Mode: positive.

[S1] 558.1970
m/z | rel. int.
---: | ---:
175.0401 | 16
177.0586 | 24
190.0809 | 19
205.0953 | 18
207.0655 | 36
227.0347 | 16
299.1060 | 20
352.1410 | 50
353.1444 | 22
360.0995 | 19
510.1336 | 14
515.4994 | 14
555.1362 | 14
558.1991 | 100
Tentative composition C28H32NO11+. A better scan would help confirm this. RT = 181 s.
Peak formulas, by exact mass: 558.1991 precursor; 352.1410 C17H22NO7+; 299.1060 C21H15O2+; 227.0347 C13H7O4+; 207.0655 C11H11O4+; 175.0401 C10H7O3+

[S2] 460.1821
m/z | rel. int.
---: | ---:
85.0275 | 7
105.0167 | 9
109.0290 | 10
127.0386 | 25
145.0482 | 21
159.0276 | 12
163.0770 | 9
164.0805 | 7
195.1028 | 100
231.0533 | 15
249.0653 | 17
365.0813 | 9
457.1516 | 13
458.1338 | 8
Ion C20H30NO11+, likely [M+NH4]+ of C20H26O11; structure open. RT = 198 s.
Peak formulas, by exact mass: 195.1028 C11H15O3+; 159.0276 C6H7O5+; 145.0482 C6H9O4+; 127.0386 C6H7O3+; 109.0290 C6H5O2+; 85.0275 C4H5O2+

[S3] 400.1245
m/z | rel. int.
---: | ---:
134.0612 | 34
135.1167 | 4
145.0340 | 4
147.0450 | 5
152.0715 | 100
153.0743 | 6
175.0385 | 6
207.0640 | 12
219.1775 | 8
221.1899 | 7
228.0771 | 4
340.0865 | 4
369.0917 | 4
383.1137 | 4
Ion C17H22NO10+, likely [M+H]+ of C17H21NO10; structure open. A better scan would help confirm this. RT = 176 s.
Peak formulas, by exact mass: 207.0640 C11H11O4+; 175.0385 C10H7O3+; 152.0715 C8H10NO2+; 147.0450 C9H7O2+; 135.1167 C10H15+; 134.0612 C8H8NO+
Ranked candidates for C17H21NO10 [M+H]+: CNc1ccccc1C(=O)OC1OC(COC(=O)CC(=O)O)C(O)C(O)C1O (in silico) 12%; other 88%

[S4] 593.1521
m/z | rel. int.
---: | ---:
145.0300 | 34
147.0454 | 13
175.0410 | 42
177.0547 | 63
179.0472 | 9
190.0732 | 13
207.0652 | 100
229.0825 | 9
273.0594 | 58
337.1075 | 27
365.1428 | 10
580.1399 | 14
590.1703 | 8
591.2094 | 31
Ion C27H29O15+, likely [M+H]+ of C27H28O15; structure open. Likely class: Flavonoids. A better scan would help confirm this. RT = 178 s.
Peak formulas, by exact mass: 337.1075 C20H17O5+; 273.0594 C11H13O8+; 207.0652 C11H11O4+; 177.0547 C10H9O3+; 147.0454 C9H7O2+

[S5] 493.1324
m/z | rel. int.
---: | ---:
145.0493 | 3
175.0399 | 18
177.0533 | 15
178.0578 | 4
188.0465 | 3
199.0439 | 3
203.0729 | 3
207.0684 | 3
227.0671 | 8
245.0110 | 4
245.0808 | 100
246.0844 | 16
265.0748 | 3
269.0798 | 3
Tentative composition C23H25O12+. RT = 186 s.
Peak formulas, by exact mass: 245.0808 C14H13O4+; 177.0533 C10H9O3+; 175.0399 C10H7O3+

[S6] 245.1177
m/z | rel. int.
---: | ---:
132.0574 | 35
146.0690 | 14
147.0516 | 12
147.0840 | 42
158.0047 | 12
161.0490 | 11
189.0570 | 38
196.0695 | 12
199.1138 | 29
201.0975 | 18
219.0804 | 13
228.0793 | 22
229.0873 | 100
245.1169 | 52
Tentative composition C15H17O3+. RT = 189 s

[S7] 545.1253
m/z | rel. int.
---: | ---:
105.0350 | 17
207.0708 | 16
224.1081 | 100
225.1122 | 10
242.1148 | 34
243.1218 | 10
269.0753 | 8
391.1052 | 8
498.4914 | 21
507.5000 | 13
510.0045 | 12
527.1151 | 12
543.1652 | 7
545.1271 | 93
Composition C24H26NaO13+; not identified further. This ion alone may not settle the call. Some main peaks are unassigned, so the spectrum may be mixed. RT = 184 s

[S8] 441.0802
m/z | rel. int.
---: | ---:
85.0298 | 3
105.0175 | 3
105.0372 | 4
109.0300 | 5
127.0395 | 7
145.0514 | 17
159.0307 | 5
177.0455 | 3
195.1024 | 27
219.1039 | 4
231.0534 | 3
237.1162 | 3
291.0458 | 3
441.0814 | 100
Composition C20H18NaO10+; not identified further. This ion alone may not settle the call. RT = 195 s

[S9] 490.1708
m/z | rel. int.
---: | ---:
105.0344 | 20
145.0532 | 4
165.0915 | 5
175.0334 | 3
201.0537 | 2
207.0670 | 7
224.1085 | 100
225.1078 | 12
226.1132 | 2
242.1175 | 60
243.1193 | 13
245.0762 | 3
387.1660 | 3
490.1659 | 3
Tentative composition C24H28NO10+. RT = 181 s.
Peak formulas, by exact mass: 490.1659 precursor; 242.1175 C15H16NO2+; 224.1085 C15H14NO+; 207.0670 C11H11O4+; 165.0915 C10H13O2+; 105.0344 C7H5O+

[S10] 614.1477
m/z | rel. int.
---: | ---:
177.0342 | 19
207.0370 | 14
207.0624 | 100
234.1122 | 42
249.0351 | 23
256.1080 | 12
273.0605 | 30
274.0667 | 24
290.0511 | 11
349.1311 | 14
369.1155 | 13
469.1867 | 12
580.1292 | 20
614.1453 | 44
Formula candidates: C27H29NNaO14+ (95% of fragment height). RT = 192 s

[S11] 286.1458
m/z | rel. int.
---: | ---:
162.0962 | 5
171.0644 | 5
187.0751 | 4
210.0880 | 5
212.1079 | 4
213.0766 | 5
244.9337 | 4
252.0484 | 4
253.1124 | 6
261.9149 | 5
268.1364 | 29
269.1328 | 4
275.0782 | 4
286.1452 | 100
Tentative composition C17H20NO3+. A better scan would help confirm this. RT = 196 s

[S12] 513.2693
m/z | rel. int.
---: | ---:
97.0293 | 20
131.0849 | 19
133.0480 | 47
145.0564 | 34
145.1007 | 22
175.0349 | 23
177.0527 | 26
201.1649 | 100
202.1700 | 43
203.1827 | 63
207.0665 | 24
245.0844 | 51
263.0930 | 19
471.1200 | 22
Tentative composition C26H41O10+. Some main peaks are unassigned, so the spectrum may be mixed. RT = 184 s

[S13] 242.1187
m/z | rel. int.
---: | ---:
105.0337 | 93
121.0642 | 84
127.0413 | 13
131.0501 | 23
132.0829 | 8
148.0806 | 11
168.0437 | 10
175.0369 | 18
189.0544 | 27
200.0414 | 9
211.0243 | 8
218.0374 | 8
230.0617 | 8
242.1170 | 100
Tentative composition C15H16NO2+. RT = 198 s.
Peak formulas, by exact mass: 242.1170 precursor; 168.0437 C11H6NO+; 131.0501 C9H7O+; 121.0642 C8H9O+; 105.0337 C7H5O+
Ranked candidates for C15H15NO2 [M+H]+: N-Benzoyltyramine, O=C(NCCc1ccc(O)cc1)c1ccccc1 38%; N-benzoyl-2-hydroxyphenethylamine, O=C(NCCc1ccccc1O)c1ccccc1 5%; other 57%

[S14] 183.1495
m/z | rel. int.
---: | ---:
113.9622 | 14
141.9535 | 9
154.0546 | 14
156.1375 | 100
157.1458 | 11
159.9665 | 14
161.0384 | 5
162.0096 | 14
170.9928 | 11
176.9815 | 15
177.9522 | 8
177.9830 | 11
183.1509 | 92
Ion C10H19N2O+, likely [M+H]+ of C10H18N2O; structure open. A better scan would help confirm this. RT = 174 s.
Peak formulas, by exact mass: 183.1509 precursor; 156.1375 C9H18NO+

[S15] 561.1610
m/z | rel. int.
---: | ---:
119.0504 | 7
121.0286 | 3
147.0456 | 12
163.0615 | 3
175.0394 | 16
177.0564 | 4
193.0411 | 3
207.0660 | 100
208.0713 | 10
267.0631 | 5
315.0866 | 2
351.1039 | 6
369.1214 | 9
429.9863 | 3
Ion C27H29O13+, likely [M+H]+ of C27H28O13; structure open. RT = 190 s.
Peak formulas, by exact mass: 369.1214 C17H21O9+; 351.1039 C24H15O3+; 267.0631 C16H11O4+; 207.0660 C11H11O4+; 175.0394 C10H7O3+; 119.0504 C8H7O+
Ranked candidates for C27H28O13 [M+H]+: COc1cc2ccc(=O)oc2cc1OC1OC(COC(=O)C=Cc2cc(OC)c(O)c(OC)c2)C(O)C(O)C1O (in silico) 12%; 5-O-caffeoyl-4-O-sinapoylquinic acid, COc1cc(C=CC(=O)OC2C(O)CC(O)(C(=O)O)CC2OC(=O)C=Cc2ccc(O)c(O)c2)cc(OC)c1O 4%; other 84%

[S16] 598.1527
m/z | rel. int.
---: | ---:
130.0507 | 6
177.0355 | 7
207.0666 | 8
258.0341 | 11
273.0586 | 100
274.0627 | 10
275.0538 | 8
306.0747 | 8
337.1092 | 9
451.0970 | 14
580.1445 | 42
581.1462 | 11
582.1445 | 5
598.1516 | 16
Mass differences fit H2O to 580.1445. Formula candidates: C27H29NNaO13+ (96% of fragment height); C33H28NO8S+ (96% of fragment height). If right, neutral C27H29NO13, [M+Na]+. Assuming C27H29NNaO13+: assigned ions: 580.1445 C27H27NNaO12+, 451.0970 C22H20NaO9+, 207.0666 C11H11O4+, 177.0355 C4H10NaO6+, 130.0507 C5H8NO3+. RT = 179 s

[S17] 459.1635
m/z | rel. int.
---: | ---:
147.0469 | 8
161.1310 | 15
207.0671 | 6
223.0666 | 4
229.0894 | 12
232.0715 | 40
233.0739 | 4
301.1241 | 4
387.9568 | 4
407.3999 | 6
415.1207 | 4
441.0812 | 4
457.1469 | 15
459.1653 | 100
No annotation. RT = 179 s

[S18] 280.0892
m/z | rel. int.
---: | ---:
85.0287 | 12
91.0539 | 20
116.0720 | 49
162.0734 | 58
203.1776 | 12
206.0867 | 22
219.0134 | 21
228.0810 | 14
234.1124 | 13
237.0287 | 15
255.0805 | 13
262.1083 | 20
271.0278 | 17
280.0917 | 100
Fragments with one fitting formula: 85.0287 C4H5O2+. RT = 172 s

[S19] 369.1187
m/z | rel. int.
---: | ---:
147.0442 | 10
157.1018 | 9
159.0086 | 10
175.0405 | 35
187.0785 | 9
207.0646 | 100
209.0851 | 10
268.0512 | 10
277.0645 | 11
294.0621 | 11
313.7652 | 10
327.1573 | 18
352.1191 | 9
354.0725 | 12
Tentative composition C17H21O9+. May be an in-source fragment. RT = 188 s.
Peak formulas, by exact mass: 207.0646 C11H11O4+; 175.0405 C10H7O3+; 157.1018 C12H13+; 147.0442 C9H7O2+

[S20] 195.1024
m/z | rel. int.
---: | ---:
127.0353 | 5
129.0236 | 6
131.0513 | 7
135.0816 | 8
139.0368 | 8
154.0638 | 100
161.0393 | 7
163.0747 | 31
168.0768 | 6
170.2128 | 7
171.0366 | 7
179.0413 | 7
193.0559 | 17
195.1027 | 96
Tentatively Methoxyeugenol, C=CCc1cc(OC)c(O)c(OC)c1 (C11H14O3, [M+H]+). A better scan would help confirm this. RT = 197 s.
Peak formulas, by exact mass: 195.1027 precursor; 163.0747 C10H11O2+; 135.0816 C9H11O+
Ranked candidates for C11H14O3 [M+H]+: Methoxyeugenol, C=CCc1cc(OC)c(O)c(OC)c1 53%; C=CCc1cc(O)c(OC)c(OC)c1 11%; other 36%

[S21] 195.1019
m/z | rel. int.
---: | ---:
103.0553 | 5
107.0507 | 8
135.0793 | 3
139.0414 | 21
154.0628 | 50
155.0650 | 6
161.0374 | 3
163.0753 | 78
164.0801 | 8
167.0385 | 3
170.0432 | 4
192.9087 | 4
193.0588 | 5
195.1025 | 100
Ion C11H15O3+, likely [M+H]+ of C11H14O3; structure open. A better scan would help confirm this. RT = 171 s.
Peak formulas, by exact mass: 195.1025 precursor; 163.0753 C10H11O2+; 103.0553 C8H7+
Ranked candidates for C11H14O3 [M+H]+: Methoxyeugenol, C=CCc1cc(OC)c(O)c(OC)c1 21%; 2,5-Dimethoxy-4-(2-propenyl)phenol, C=CCc1cc(OC)c(O)cc1OC 5%; C=CCc1cc(O)c(OC)c(OC)c1 4%; other 70%

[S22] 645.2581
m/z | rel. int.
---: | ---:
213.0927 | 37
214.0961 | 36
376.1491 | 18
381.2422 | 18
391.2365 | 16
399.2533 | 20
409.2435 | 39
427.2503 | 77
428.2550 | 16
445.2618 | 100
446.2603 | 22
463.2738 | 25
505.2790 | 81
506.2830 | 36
Ion C30H45O13S+, likely [M+H]+ of C30H44O13S; structure open. RT = 193 s.
Peak formulas, by exact mass: 381.2422 C25H33O3+

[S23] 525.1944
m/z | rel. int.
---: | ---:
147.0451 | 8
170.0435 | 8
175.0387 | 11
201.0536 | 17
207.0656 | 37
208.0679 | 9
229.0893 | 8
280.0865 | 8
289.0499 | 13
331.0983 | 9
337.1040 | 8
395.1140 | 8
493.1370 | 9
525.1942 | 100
Tentatively C=CCc1cc(OC)c(OC2OC(COC3OC(C)C(O)C(O)C3O)C(O)C(O)C2O)c(OC)c1 or a related isomer (C23H34O12, [M+Na]+). This ion alone may not settle the call. RT = 173 s.
Peak formulas, by exact mass: 525.1942 precursor; 395.1140 C13H24NaO12+; 331.0983 C12H20NaO9+; 207.0656 C11H11O4+; 175.0387 C10H7O3+; 147.0451 C9H7O2+

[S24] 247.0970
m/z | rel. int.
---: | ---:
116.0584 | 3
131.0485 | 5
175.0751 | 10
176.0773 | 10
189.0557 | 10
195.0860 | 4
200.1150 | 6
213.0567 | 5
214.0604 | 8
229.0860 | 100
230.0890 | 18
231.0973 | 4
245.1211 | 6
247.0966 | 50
Ion C14H15O4+, likely [M+H]+ of C14H14O4; structure open. RT = 191 s.
Peak formulas, by exact mass: 247.0966 precursor; 229.0860 C14H13O3+; 189.0557 C11H9O3+; 175.0751 C11H11O2+; 131.0485 C9H7O+

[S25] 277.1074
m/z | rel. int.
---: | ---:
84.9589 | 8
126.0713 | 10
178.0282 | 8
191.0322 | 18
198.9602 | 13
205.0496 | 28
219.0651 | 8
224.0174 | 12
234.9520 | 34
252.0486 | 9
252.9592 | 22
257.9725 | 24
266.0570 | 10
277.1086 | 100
Tentative composition C15H17O5+. RT = 190 s

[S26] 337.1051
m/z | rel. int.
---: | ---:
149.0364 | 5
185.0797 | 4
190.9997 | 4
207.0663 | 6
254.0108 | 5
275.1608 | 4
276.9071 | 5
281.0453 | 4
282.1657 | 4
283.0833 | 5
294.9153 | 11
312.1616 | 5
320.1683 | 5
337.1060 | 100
Tentative composition C20H17O5+. A better scan would help confirm this. RT = 190 s

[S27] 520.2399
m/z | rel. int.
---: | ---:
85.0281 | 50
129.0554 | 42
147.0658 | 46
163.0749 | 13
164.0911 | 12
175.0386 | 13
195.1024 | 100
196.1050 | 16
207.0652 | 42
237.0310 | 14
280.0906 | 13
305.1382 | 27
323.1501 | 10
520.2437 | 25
Tentatively C=CCc1cc(OC)c(OC2OC(COC3OC(C)C(O)C(O)C3O)C(O)C(O)C2O)c(OC)c1 or a related isomer (C23H34O12, [M+NH4]+). RT = 171 s.
Peak formulas, by exact mass: 520.2437 precursor; 323.1501 C17H23O6+; 207.0652 C11H11O4+; 195.1024 C11H15O3+; 175.0386 C10H7O3+; 164.0911 C6H14NO4+; 163.0749 C10H11O2+; 147.0658 C6H11O4+; 129.0554 C6H9O3+; 85.0281 C4H5O2+
Ranked candidates for C23H34O12 [M+NH4]+: C=CCc1cc(OC)c(OC2OC(COC3OC(C)C(O)C(O)C3O)C(O)C(O)C2O)c(OC)c1 37%; other 63%

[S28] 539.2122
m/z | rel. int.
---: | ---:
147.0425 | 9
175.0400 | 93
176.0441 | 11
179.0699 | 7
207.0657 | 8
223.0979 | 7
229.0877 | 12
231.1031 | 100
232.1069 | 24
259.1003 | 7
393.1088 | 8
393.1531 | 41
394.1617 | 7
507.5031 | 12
Ion C26H35O12+, likely [M+H]+ of C26H34O12; structure open. Likely class: Coumarins and derivatives. RT = 173 s.
Peak formulas, by exact mass: 393.1531 C20H25O8+; 259.1003 C8H19O9+; 231.1031 C14H15O3+; 229.0877 C14H13O3+; 223.0979 C12H15O4+; 207.0657 C11H11O4+; 179.0699 C10H11O3+; 175.0400 C10H7O3+
Ranked candidates for C26H34O12 [M+H]+: CC(C)=CCc1c(OC2OC(COC3OC(C)C(O)C(O)C3O)C(O)C(O)C2O)ccc2ccc(=O)oc12 (in silico) 18%; other 82%

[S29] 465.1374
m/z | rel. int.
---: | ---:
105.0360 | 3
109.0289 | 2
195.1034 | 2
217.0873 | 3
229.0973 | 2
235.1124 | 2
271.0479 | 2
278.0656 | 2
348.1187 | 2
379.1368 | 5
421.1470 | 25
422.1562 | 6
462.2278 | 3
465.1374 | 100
Ion C20H26NaO11+, likely [M+Na]+ of C20H26O11; structure open. A better scan would help confirm this. RT = 195 s.
Peak formulas, by exact mass: 465.1374 precursor; 421.1470 C19H26NaO9+; 379.1368 C17H24NaO8+; 235.1124 C17H15O+; 217.0873 C13H13O3+; 109.0289 C6H5O2+
Ranked candidates for C20H26O11 [M+Na]+: CC=Cc1cc(OC)c(OC2OC(COC(=O)CC(=O)O)C(O)C(O)C2O)c(OC)c1 (in silico) 14%; other 86%

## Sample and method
Organism or sample type: Citrus sinensis
MS platform: maXis 4G
Preparation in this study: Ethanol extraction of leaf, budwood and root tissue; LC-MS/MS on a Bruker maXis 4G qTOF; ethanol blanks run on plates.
Disease rating: 4
Material: Roots
Extract: ethanol
Strain: Parson Brown scion
Genotype: rootstock Sour Orange
Setting: orchard grove
Health: Sick
Data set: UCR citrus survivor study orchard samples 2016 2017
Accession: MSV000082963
